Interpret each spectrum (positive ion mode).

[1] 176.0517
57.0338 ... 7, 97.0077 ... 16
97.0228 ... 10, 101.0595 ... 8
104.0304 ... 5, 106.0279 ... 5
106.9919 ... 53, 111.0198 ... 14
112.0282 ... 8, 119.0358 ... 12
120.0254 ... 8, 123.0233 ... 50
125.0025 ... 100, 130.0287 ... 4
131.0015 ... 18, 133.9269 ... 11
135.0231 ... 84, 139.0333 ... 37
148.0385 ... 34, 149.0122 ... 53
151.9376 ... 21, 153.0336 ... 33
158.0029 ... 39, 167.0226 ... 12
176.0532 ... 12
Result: Fragments with one fitting formula: 101.0595 C5H9O2+. RT 2.4 min.

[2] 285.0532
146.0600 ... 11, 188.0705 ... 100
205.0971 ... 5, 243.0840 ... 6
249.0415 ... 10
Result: Likely 3-(1H-indol-3-yl)-2-(sulfoamino)propanoic acid, O=C(O)C(Cc1c[nH]c2ccccc12)NS(=O)(=O)O (C11H12N2O5S, [M+H]+). (p = 0.72). RT 2.4 min.
Peak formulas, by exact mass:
  146.0600 C9H8NO+
  188.0705 C11H10NO2+ (piece *C(Cc1c[nH]c2ccccc12)C(=O)O)
  205.0971 C11H13N2O2+ (piece *NC(Cc1c[nH]c2ccccc12)C(=O)O)
Ranked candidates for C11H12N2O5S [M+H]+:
  3-(1H-indol-3-yl)-2-(sulfoamino)propanoic acid, O=C(O)C(Cc1c[nH]c2ccccc12)NS(=O)(=O)O (0.72)
  something else (0.28)

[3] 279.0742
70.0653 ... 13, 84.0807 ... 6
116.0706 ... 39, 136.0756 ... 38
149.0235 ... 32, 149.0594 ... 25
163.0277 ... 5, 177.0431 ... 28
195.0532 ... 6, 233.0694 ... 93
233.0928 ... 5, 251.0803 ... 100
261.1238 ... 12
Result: Losses from the precursor: CO to 251.0803, CH2O2 to 233.0694. Fragments with one fitting formula: 136.0756 C8H10NO+, 116.0706 C5H10NO2+, 84.0807 C5H10N+, 70.0653 C4H8N+. Commonly read as 136.0756 (tyrosine immonium), though other structures fit. RT 2.4 min.

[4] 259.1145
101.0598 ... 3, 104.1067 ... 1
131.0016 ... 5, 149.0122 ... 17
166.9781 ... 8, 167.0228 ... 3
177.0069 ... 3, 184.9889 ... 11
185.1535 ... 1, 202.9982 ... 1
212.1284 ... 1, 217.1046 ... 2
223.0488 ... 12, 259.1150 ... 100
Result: Best ion formula, uncertain: C10H20NaO6+. This ion alone may not settle the call. RT 2.4 min.

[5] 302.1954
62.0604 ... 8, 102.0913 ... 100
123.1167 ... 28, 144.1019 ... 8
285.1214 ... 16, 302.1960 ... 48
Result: [M+H]+ of C15H27NO5; best candidate, uncertain: CC1(C)CC(OC(=O)CCC(=O)O)CC(C)(C)N1CCO. (p = 0.62). RT 2.5 min.
Peak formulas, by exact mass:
  62.0604 C2H8NO+
  102.0913 C5H12NO+
  123.1167 C9H15+
  144.1019 C7H14NO2+
  302.1960 C15H28NO5+ (precursor)
Ranked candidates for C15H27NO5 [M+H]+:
  CC1(C)CC(OC(=O)CCC(=O)O)CC(C)(C)N1CCO (0.62)
  CC1(C)CC(O)CC(C)(C)N1CCOC(=O)CCC(=O)O (0.05)
  CCON1C(C)(C)CC(OC(=O)CCC(=O)O)CC1(C)C (0.04)
  CC(O)N1C(C)(C)CC(OC(=O)CCC(=O)O)CC1(C)C (0.03)
  something else (0.26)

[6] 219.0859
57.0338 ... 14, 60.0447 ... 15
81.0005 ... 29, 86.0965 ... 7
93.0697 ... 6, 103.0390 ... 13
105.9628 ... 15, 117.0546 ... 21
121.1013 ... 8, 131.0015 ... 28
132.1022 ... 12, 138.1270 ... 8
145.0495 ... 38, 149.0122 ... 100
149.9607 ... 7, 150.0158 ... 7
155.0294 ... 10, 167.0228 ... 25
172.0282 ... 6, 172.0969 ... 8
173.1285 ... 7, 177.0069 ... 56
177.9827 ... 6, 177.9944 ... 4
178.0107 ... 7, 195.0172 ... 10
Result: Losses from the precursor: C6H10O5 to 57.0338. Fragments with one fitting formula: 145.0495 C6H9O4+, 121.1013 C9H13+, 117.0546 C5H9O3+, 103.0390 C4H7O3+, 60.0447 C2H6NO+, 57.0338 C3H5O+. RT 2.4 min.

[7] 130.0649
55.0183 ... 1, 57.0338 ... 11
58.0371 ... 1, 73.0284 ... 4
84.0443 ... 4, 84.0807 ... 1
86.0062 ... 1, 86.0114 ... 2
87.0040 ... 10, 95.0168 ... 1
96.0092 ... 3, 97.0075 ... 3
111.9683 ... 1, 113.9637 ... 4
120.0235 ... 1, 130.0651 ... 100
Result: Best ion formula, uncertain: C9H8N+. The call may need more than this one scan. RT 2.5 min.

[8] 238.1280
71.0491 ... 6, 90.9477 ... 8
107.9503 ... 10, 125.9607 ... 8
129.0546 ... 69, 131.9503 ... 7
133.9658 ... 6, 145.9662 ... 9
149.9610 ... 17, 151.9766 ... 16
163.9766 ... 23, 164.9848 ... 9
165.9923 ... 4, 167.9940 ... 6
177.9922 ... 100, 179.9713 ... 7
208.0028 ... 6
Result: Best ion formula, uncertain: C9H20NO6+. This ion alone may not settle the call. Some main peaks are unassigned, so the spectrum may be mixed. RT 2.5 min.

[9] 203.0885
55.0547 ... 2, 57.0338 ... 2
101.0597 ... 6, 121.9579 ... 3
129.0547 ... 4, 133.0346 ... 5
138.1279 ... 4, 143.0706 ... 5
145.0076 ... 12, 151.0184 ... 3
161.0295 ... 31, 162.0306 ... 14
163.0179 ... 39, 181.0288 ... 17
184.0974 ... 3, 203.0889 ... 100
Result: Best ion formula, uncertain: C7H16NaO5+. This ion alone may not settle the call. Some main peaks are unassigned, so the spectrum may be mixed. RT 2.4 min.

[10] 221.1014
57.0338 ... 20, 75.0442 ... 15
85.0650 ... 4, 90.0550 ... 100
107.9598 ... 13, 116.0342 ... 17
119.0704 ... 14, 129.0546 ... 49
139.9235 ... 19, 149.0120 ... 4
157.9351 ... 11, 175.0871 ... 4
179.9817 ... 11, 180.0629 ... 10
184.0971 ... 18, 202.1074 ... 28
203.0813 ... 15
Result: Best ion formula, uncertain: C9H17O6+. This scan alone may not settle the call. Some main peaks are unassigned, so the spectrum may be mixed. RT 2.4 min.

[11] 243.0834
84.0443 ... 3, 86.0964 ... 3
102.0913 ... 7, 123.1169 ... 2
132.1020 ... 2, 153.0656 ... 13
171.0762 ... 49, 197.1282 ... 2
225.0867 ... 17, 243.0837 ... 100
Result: Best ion formula, uncertain: C9H16NaO6+. This ion alone may not settle the call. RT 2.5 min.

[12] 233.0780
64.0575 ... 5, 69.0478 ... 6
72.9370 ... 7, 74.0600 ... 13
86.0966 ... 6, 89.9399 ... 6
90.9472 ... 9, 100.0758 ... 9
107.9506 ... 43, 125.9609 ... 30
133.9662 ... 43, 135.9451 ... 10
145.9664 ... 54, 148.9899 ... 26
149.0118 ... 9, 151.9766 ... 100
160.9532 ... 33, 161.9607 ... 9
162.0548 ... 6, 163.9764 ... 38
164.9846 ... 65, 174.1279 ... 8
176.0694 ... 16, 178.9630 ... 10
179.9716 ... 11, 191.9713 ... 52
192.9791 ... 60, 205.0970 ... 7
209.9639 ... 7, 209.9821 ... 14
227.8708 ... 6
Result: Likely inorganic or metal-containing ion. (p = 0.80). RT 2.4 min.

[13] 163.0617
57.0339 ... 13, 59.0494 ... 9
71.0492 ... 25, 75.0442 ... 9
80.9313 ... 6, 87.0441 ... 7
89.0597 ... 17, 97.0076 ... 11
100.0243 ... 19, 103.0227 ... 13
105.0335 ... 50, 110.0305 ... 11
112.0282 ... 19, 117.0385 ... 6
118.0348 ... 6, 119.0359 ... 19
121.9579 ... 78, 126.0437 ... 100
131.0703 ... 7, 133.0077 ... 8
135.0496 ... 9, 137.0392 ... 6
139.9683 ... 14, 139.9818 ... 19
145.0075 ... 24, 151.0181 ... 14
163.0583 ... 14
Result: Fragments with one fitting formula: 131.0703 C6H11O3+, 89.0597 C4H9O2+, 87.0441 C4H7O2+, 75.0442 C3H7O2+, 71.0492 C4H7O+, 59.0494 C3H7O+, 57.0339 C3H5O+. Commonly read as 89.0597 (polyethylene glycol unit), though other structures fit. RT 2.4 min.

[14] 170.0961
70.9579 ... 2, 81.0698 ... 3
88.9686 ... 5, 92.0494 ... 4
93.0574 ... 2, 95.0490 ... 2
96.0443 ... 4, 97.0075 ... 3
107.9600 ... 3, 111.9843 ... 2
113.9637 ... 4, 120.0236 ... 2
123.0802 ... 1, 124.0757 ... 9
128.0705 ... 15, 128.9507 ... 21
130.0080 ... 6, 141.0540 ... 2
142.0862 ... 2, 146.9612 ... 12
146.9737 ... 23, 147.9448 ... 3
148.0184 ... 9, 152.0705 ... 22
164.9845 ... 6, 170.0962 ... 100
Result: Best ion formula, uncertain: C12H12N+. RT 2.4 min.

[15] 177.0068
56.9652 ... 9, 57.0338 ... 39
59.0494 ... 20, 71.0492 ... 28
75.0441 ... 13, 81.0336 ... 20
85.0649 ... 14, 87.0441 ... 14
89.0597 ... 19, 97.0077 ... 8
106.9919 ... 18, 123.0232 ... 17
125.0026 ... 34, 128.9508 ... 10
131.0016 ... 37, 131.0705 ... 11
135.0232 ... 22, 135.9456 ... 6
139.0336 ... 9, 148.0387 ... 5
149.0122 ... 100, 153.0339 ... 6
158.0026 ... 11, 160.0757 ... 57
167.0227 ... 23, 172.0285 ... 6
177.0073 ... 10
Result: Likely calcium adduct ion: CaC5H8NO2Na+. (p = 0.77). RT 2.4 min.

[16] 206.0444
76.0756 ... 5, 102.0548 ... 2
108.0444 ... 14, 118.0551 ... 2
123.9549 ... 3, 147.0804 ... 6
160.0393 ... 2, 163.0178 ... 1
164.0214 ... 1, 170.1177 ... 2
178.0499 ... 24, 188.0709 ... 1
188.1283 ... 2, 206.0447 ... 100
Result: Ion C10H8NO4+, likely [M+H]+ of C10H7NO4; structure open. Likely class: Quinolines and derivatives. (p = 0.79). RT 2.4 min.
Peak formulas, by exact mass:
  108.0444 C6H6NO+
  160.0393 C9H6NO2+
  178.0499 C9H8NO3+
  206.0447 C10H8NO4+ (precursor)
Ranked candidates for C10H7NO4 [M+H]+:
  xanthurenic acid, O=C(O)c1cc(O)c2cccc(O)c2n1 (0.30)
  6-hydroxykynurenic acid, O=C(O)c1cc(=O)c2cc(O)ccc2[nH]1 (0.05)
  (8-hydroxy-4-oxo-1H-quinolin-2-yl) formate, O=COc1cc(=O)c2cccc(O)c2[nH]1 (0.03)
  something else (0.62)

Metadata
Organism or sample type: Ceratotherium simum
MS platform: Q Exactive
Extract: 50% methanol
Method: LC-MS/MS, Q Exactive, DDA
Material: feces
Data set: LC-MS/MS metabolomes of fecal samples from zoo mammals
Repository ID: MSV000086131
